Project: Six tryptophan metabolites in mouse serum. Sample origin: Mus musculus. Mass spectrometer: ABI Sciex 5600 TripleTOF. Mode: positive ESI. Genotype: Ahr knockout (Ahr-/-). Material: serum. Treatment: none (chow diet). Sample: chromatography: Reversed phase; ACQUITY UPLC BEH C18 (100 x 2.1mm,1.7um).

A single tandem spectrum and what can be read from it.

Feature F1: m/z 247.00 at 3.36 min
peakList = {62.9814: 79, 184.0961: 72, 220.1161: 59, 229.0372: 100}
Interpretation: Likely inorganic or metal-containing ion. This scan alone may not settle the call.
